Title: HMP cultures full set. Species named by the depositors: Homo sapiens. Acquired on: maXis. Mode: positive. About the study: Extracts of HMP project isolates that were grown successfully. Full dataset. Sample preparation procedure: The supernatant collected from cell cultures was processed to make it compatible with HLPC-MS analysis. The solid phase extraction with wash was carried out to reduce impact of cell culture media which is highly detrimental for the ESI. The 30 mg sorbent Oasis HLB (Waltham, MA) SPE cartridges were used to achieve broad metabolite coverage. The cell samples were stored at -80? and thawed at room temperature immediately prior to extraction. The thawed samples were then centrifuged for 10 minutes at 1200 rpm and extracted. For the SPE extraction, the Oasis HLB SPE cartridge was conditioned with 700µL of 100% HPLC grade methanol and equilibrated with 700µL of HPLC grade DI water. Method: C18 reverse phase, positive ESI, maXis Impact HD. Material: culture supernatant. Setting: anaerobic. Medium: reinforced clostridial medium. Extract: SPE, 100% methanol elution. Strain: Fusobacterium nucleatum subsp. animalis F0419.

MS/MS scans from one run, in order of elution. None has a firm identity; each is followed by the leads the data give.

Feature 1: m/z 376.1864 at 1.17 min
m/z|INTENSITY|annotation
233.1293|999|C13H17N2O2+
261.1226|929|C14H17N2O3+
116.0687|331|
136.0759|311|C8H10NO+
86.0942|224|
234.1254|207|
279.1355|192|C14H19N2O4+
260.1181|105|C17H14N3+
84.0817|102|C5H10N+
121.0672|97|
199.1289|95|
248.0844|90|
353.2321|85|
125.0360|82|C5H5N2O2+
196.0819|82|
334.0345|82|
367.6911|82|
285.1237|80|C16H17N2O3+
331.0349|80|
91.0467|77|
205.1169|77|
210.1137|77|C11H16NO3+
263.1385|77|C14H19N2O3+
368.8770|77|
224.9486|75|
329.1706|75|
181.0465|72|
280.1581|72|
322.0719|72|
214.1221|70|C14H16NO+
262.1135|70|
277.1173|70|C14H17N2O4+
113.9808|67|
115.0495|67|C4H7N2O2+
189.0881|67|C7H13N2O4+
222.1137|67|C12H16NO3+
-> Likely formula C19H25N3O5 ([M+H]+, ion C19H26N3O5+).
Ranked candidates for C19H25N3O5 [M+H]+: Pro-Tyr-Pro, O=C(NC(Cc1ccc(O)cc1)C(=O)N1CCCC1C(=O)O)C1CCCN1 21%; O=C(NC(Cc1cccc(O)c1)C(=O)N1CCCC1C(=O)O)C1CCCN1 (in silico) 5%; O=C(NC(Cc1ccccc1O)C(=O)N1CCCC1C(=O)O)C1CCCN1 (in silico) 4%; Tyr-Pro-Pro, NC(Cc1ccc(O)cc1)C(=O)N1CCCC1C(=O)N1CCCC1C(=O)O 3%; not listed 67%

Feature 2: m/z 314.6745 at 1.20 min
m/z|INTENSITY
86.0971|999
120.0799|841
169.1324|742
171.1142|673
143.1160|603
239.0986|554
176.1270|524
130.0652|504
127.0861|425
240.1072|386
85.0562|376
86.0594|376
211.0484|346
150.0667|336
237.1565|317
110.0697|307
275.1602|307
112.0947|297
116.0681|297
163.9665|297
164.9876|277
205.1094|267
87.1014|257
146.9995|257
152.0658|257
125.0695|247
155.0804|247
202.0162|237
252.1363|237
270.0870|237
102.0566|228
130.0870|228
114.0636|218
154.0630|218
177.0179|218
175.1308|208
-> Low-mass fragments fit 86.0971 C5H12N+, 86.0594 C4H8NO+.

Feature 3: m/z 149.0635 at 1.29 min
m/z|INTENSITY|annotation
101.0602|999|C5H9O2+
149.0645|223|precursor
83.0535|104|
129.0902|59|
130.9525|55|
92.0521|45|
84.9596|38|
-> Likely formula C6H12O2S ([M+H]+, ion C6H13O2S+).
Ranked candidates for C6H12O2S [M+H]+: 4-methylsulfanylpentanoic acid, CSC(C)CCC(=O)O 18%; 2-methyl-5-methylsulfanyl-1,4-dioxane, CSC1COC(C)CO1 5%; 4-hydroxy-1-methylsulfanylpentan-3-one, CSCCC(=O)C(C)O 4%; CCOC(=O)CCSC 4%; not listed 69%

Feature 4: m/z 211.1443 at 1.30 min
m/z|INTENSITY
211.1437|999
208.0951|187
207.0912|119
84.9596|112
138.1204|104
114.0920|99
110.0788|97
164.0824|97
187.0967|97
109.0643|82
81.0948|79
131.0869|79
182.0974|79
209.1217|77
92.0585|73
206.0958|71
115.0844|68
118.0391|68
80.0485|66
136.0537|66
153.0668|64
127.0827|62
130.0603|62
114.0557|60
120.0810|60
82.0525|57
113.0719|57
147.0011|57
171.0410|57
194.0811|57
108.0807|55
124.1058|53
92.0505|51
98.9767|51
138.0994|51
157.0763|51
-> The ion is C11H19N2O2+. A better scan would help confirm this.

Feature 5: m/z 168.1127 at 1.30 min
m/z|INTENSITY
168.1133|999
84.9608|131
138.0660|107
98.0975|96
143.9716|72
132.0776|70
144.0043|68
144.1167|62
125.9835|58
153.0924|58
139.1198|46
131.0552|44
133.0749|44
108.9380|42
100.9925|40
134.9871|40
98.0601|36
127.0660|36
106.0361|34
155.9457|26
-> The ion is C8H14N3O+. A better scan would help confirm this.

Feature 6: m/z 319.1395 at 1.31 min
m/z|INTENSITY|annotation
122.0600|999|C7H8NO+
319.1379|813|precursor
277.1284|580|C13H17N4O3+
231.1233|426|C12H15N4O+
110.0697|345|
164.0689|272|C7H8N4O+•
273.1334|237|C14H17N4O2+
156.0764|215|C6H10N3O2+
123.0674|129|C5H7N4+
160.0837|121|
278.1318|107|
172.0866|105|C10H10N3+
301.1242|92|
259.1209|72|
274.1401|71|
159.0889|51|C5H11N4O2+
95.0591|45|
267.1696|44|
80.0515|43|
171.0459|43|
300.1063|43|
158.1148|41|
263.1372|41|
224.0710|40|C14H10NO2+
302.1376|39|
317.0870|38|
232.1300|36|
257.1662|36|
149.0510|35|
221.0984|35|
112.0883|33|
199.1370|33|
298.1622|33|
214.0949|32|
301.1698|32|
302.0961|31|
-> Likely formula C15H18N4O4 ([M+H]+, ion C15H19N4O4+). Class: Carboxylic acids and derivatives.
Ranked candidates for C15H18N4O4 [M+H]+: CC(=O)c1cccn1CCC(=O)NC(Cc1cnc[nH]1)C(=O)O (in silico) 17%; not listed 83%

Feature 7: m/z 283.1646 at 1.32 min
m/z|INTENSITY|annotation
124.0765|999|C7H10NO+
283.1649|360|precursor
192.9810|220|
125.0797|144|
155.0833|136|
98.0972|122|C6H12N+
265.1449|106|
136.0787|69|
276.1735|69|
252.0932|65|
156.0749|62|
110.0738|60|
256.1582|60|
260.1962|56|
193.9722|53|
219.0923|53|
262.0671|53|
110.9414|51|
212.1219|51|
261.9800|51|
97.0379|49|
84.0781|47|
143.0799|47|
91.0539|45|C7H7+
194.0836|45|
248.2482|45|
165.9971|44|
173.0918|44|C7H13N2O3+
89.0590|40|
120.0814|40|C8H10N+
185.0865|40|
191.0078|40|
182.1120|38|
241.1571|38|
97.0651|36|
162.1077|36|
-> The ion is C14H23N2O4+. A better scan would help confirm this.

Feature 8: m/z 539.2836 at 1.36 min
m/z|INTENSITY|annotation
539.2847|999|precursor
155.0811|616|C7H11N2O2+
215.1380|369|
127.0866|364|C6H11N2O+
385.2057|257|
156.0862|233|
482.2586|233|C22H36N5O7+
325.1598|219|
171.0787|150|C10H9N3+•
321.0502|133|C14H11NO8+•
283.0995|124|
521.2623|124|
253.0921|95|
536.3306|93|
272.1645|90|C17H22NO2+
498.4891|90|
507.4989|88|
332.1167|86|
396.2069|86|C14H30N5O8+
437.7942|86|
169.1304|81|
194.1027|81|
386.2168|81|
395.1232|78|C16H19N4O8+
407.8266|76|
268.1306|74|C12H18N3O4+
222.1240|71|C11H16N3O2+
309.1529|71|
516.2685|71|
525.2300|71|
140.1200|69|
164.0217|67|
181.0677|67|
216.1460|67|C8H18N5O2+
224.1115|67|
507.2733|67|
-> Likely formula C24H38N6O8 ([M+H]+, ion C24H39N6O8+). A better scan would help confirm this.
Ranked candidates for C24H38N6O8 [M+H]+: CC(C)C(NC(=O)C1CCCN1C(=O)CNC(=O)C1CC(O)CN1C(=O)C1CCCN1C(=O)CN)C(=O)O (in silico) 17%; not listed 83%
